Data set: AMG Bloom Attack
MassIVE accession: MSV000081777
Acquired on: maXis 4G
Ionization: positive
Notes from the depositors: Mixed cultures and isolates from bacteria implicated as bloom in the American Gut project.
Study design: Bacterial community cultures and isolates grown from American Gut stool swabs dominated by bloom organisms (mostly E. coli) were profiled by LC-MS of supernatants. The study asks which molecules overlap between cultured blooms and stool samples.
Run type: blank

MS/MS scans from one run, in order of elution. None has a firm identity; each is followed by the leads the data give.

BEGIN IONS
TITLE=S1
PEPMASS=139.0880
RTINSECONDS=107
80.048 5 C5H6N+ loss of C2H5NO
95.062 3
98.054 4
108.068 4
109.077 12 C6H9N2+ loss of CH2O
110.083 3
121.075 43 C7H9N2+ loss of H2O
122.063 4
122.089 4
126.964 3
139.087 100 C7H11N2O+ precursor
END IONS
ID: Likely formula C7H10N2O ([M+H]+, ion C7H11N2O+). A better scan would help confirm this.
Ranked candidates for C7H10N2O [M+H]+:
  2-(6-methylpyrazin-2-yl)ethanol, Cc1cncc(CCO)n1: 0.05
  (5-cyclopropyl-1H-imidazol-2-yl)methanol, OCc1ncc(C2CC2)[nH]1: 0.04
  3-(1H-imidazol-2-yl)but-3-en-1-ol, C=C(CCO)c1ncc[nH]1: 0.03
  2-(2-methylidene-1H-pyrazin-3-yl)ethanol, C=C1NC=CN=C1CCO: 0.03
  3-(2-methyl-1H-imidazol-5-yl)prop-2-en-1-ol, Cc1ncc(C=CCO)[nH]1: 0.03
  not listed: 0.82

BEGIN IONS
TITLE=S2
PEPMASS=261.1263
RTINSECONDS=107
75.045 7 C3H7O2+
84.081 12 C5H10N+
86.097 44 C5H12N+
91.053 16 C7H7+
102.060 9
107.048 36 C7H7O+
113.070 16 C5H9N2O+
114.059 8
116.071 33 C5H10NO2+
120.082 100 C8H10N+
136.077 69 C8H10NO+
137.082 15
147.045 8 C9H7O2+
147.099 7
153.042 7
154.078 28
155.083 32
157.097 13 C7H13N2O2+
157.134 40
171.119 7
198.140 7
223.079 8
237.114 8
243.128 9
244.109 12
244.163 12
244.934 9
261.124 77 C14H17N2O3+ precursor
END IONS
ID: Tentatively cyclo(tyrosyl-prolyl), O=C1NC(Cc2ccc(O)cc2)C(=O)N2CCCC12 or a related isomer (C14H16N2O3, [M+H]+). A better scan would help confirm this.
Ranked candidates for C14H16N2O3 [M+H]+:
  cyclo(tyrosyl-prolyl), O=C1NC(Cc2ccc(O)cc2)C(=O)N2CCCC12: 0.64
  O=C1NC2CCCN(C2=O)C1Cc1ccc(O)cc1: 0.05
  not listed: 0.31

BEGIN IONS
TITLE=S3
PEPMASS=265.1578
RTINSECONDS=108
75.058 9
84.081 23 C5H10N+
86.097 52 C5H12N+
87.102 11
98.059 7 C5H8NO+
103.055 7 C8H7+
110.080 9
116.071 41 C5H10NO2+
117.072 20
120.082 100 C8H10N+
121.084 24
130.052 11
136.077 12 C8H10NO+
143.123 7
147.115 8 C11H15+
155.983 7
157.133 25 C8H17N2O+
166.085 41 C9H12NO2+ loss of C5H9NO
167.084 12 C13H11+ loss of CH10N2O3
171.110 11
173.096 11 C12H13O+ loss of C2H8N2O2
175.118 11
206.117 9 C12H16NO2+ loss of C2H5NO
215.143 8
240.112 9
244.170 52
245.173 14
265.156 22 C14H21N2O3+ precursor
END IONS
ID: Likely formula C14H20N2O3 ([M+H]+, ion C14H21N2O3+). A better scan would help confirm this.

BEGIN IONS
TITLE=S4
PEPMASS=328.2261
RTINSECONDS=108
82.070 2
84.081 10 C5H10N+
86.097 49 C5H12N+
87.100 4
97.028 2
107.050 12 C7H7O+
110.070 4 C5H8N3+
116.071 100 C5H10NO2+
118.074 2
120.072 2
129.102 4
130.086 3
136.077 10 C8H10NO+
147.115 3
151.091 2
185.166 90 C10H21N2O+
186.164 2
211.109 5 C10H15N2O3+
213.162 36
214.163 4
227.121 4
229.155 3
244.168 4
266.111 2
268.146 2
285.187 2
299.140 3
300.071 3
END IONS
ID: Tentatively Leu-Val-Pro, CC(C)CC(N)C(=O)NC(C(=O)N1CCCC1C(=O)O)C(C)C or a related isomer (C16H29N3O4, [M+H]+). Class: Carboxylic acids and derivatives.
Ranked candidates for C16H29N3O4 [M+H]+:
  Ile-Val-Pro, CCC(C)C(N)C(=O)NC(C(=O)N1CCCC1C(=O)O)C(C)C: 0.10
  Val-Ile-Pro, CCC(C)C(NC(=O)C(N)C(C)C)C(=O)N1CCCC1C(=O)O: 0.08
  Leu-Val-Pro, CC(C)CC(N)C(=O)NC(C(=O)N1CCCC1C(=O)O)C(C)C: 0.06
  Val-Leu-Pro, CC(C)CC(NC(=O)C(N)C(C)C)C(=O)N1CCCC1C(=O)O: 0.04
  not listed: 0.72

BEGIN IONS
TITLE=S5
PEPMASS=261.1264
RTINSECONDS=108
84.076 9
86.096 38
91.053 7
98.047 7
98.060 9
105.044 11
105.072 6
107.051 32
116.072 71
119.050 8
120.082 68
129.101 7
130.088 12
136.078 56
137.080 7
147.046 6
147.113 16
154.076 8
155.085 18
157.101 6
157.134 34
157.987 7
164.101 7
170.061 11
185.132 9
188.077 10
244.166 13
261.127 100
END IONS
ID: Losses from the precursor: C3H9NO2 to 170.061. By mass alone: 157.101 C12H13+, 86.096 C5H12N+.

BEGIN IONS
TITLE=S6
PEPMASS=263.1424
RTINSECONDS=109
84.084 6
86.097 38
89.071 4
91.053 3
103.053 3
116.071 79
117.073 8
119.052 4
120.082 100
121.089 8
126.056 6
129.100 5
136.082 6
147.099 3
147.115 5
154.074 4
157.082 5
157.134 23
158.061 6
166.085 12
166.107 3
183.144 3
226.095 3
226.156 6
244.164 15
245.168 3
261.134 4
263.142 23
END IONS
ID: Formula candidates: C11H23N2O3S+ (68% of fragment height). If right, neutral C11H22N2O3S, [M+H]+. Assuming C11H23N2O3S+: main product ions: 166.085 C9H12NO2+, 157.134 C8H17N2O+, 129.100 C6H13N2O+, 126.056 C6H8NO2+, 119.052 C5H11OS+, 116.071 C5H10NO2+, 86.097 C5H12N+.

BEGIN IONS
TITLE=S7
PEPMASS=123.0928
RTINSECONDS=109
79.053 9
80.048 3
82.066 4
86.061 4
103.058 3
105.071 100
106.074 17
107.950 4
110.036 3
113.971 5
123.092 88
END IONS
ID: Likely formula C7H10N2 ([M+H]+, ion C7H11N2+). Much of the strong signal is not assigned to this ion.

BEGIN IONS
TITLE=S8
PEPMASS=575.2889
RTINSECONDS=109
115.089 5
120.081 39 C8H10N+
126.056 5 C6H8NO2+
129.102 7 C6H13N2O+
195.118 4
198.116 5
212.143 4 C15H18N+
213.127 4 C15H17O+
216.103 12 C13H14NO2+
217.085 8
217.135 30 C13H17N2O+
218.143 4
226.121 18 C15H16NO+
234.105 5
245.131 56 C19H17+
246.134 7
279.131 6
302.159 4
307.168 4
313.149 4
314.137 4
331.165 48 C18H23N2O4+
332.169 6
342.189 8
428.216 50
429.218 9
470.244 10 C22H36N3O8+
575.288 100 C27H39N6O8+ precursor
END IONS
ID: Likely NC(=O)CCC(NC(=O)C1CCCN1C(=O)C1CCCN1C(=O)C(N)Cc1ccccc1)C(=O)NC(CO)C(=O)O or a close isomer (C27H38N6O8, [M+H]+).
Ranked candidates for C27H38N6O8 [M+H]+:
  NC(=O)CCC(NC(=O)C1CCCN1C(=O)C1CCCN1C(=O)C(N)Cc1ccccc1)C(=O)NC(CO)C(=O)O: 0.75
  not listed: 0.25

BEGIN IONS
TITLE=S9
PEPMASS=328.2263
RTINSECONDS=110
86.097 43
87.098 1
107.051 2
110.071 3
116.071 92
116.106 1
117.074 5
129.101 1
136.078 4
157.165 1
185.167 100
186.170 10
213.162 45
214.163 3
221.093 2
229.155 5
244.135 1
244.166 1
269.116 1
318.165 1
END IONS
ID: Composition C16H30N3O4+; not identified further. A better scan would help confirm this. Much of the strong signal is not assigned to this ion.

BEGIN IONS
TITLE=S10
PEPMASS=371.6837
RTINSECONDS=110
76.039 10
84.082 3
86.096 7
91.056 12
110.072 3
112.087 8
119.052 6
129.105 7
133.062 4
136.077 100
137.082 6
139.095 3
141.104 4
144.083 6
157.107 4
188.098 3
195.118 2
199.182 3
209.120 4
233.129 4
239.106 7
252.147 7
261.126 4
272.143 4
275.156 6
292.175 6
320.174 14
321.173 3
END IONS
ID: By mass alone: 86.096 C5H12N+, 76.039 C2H6NO2+.

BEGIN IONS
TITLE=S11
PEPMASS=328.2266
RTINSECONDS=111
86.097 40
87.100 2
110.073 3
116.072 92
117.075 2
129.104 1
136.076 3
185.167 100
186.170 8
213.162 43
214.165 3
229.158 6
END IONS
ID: Composition C16H30N3O4+; not identified further. Much of the strong signal is not assigned to this ion.

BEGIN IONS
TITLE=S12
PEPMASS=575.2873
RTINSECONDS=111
101.072 4 C4H9N2O+
115.090 4
120.083 58
121.086 7
126.056 5 C6H8NO2+
129.101 4 C6H13N2O+
198.123 9 C9H16N3O2+
213.125 19
216.103 12 C13H14NO2+
216.124 10
217.089 9
217.135 43
218.141 4
226.120 17
227.124 6
234.111 10 C13H16NO3+
245.130 41
279.136 4
299.215 4
314.139 5
323.176 5
331.165 55 C18H23N2O4+
332.170 16
350.214 8
428.218 54 C23H30N3O5+
429.221 16
470.246 13 C22H36N3O8+
575.287 100 C27H39N6O8+ precursor
END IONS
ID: Composition C27H39N6O8+; not identified further. Class: Polypeptides.

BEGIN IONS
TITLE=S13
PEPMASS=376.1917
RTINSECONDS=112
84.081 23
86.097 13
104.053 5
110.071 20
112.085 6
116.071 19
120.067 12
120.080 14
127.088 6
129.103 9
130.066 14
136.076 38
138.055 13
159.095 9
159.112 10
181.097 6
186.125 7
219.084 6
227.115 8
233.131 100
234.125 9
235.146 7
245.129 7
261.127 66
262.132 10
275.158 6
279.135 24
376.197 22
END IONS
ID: By mass alone: 116.071 C5H10NO2+, 86.097 C5H12N+, 84.081 C5H10N+.

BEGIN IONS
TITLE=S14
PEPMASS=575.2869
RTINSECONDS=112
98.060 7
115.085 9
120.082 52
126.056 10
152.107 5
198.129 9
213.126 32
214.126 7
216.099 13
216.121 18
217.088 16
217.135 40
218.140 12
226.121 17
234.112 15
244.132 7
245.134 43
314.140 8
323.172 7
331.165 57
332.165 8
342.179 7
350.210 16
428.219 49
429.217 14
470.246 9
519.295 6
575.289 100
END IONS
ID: By mass alone: 126.056 C6H8NO2+, 115.085 C5H11N2O+.

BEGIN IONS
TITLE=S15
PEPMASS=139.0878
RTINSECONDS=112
94.031 1
94.063 1
96.048 4
96.070 3
108.068 2
109.078 11
110.070 2
111.048 3
111.095 2
120.046 3
121.077 28 C7H9N2+ loss of H2O
122.080 3
139.088 100 C7H11N2O+ precursor
END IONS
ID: Composition C7H11N2O+; not identified further. A better scan would help confirm this.

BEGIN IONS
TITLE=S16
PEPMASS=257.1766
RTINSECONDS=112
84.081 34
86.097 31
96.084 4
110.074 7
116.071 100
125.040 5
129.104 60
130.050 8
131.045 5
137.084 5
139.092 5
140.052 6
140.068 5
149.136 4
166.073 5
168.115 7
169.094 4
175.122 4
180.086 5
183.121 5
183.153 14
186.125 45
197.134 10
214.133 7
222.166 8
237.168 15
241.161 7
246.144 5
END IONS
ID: Losses from the precursor: HF to 237.168. By mass alone: 86.097 C5H12N+, 84.081 C5H10N+.

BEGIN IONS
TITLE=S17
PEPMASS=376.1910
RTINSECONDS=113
84.083 8
86.095 7 C5H12N+
98.061 8 C5H8NO+
110.075 8
116.070 26 C5H10NO2+
120.066 11 C4H10NO3+
125.071 7 C6H9N2O+
129.103 11 C6H13N2O+
130.065 10 C9H8N+
136.076 32 C8H10NO+
141.101 5 C7H13N2O+
155.088 6
159.095 7
181.100 6 C14H13+
186.128 6 C13H16N+
187.109 9
199.070 5 C8H11N2O4+
209.131 7 C16H17+
233.131 100 C18H17+
234.140 10
244.167 10
261.126 60
262.130 17
279.138 23
280.151 6
302.157 6
343.184 5
355.187 6
END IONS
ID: Tentatively Pro-Tyr-Pro, O=C(NC(Cc1ccc(O)cc1)C(=O)N1CCCC1C(=O)O)C1CCCN1 or a related isomer (C19H25N3O5, [M+H]+). A better scan would help confirm this.
Ranked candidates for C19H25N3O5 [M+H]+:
  Pro-Tyr-Pro, O=C(NC(Cc1ccc(O)cc1)C(=O)N1CCCC1C(=O)O)C1CCCN1: 0.55
  Tyr-Pro-Pro, NC(Cc1ccc(O)cc1)C(=O)N1CCCC1C(=O)N1CCCC1C(=O)O: 0.03
  not listed: 0.42

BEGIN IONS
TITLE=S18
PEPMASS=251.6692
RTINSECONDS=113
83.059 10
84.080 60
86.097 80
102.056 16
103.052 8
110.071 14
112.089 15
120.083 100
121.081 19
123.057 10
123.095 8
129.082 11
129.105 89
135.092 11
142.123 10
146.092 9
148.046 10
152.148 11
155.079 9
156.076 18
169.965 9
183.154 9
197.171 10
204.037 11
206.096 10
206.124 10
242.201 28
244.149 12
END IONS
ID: No confident match or formula.

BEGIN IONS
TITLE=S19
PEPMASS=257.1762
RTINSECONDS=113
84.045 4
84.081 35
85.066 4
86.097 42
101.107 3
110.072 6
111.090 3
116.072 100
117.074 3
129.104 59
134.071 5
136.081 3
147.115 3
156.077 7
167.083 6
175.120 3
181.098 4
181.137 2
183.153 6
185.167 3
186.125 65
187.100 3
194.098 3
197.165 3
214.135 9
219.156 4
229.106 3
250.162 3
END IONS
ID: By mass alone: 86.097 C5H12N+, 84.081 C5H10N+.
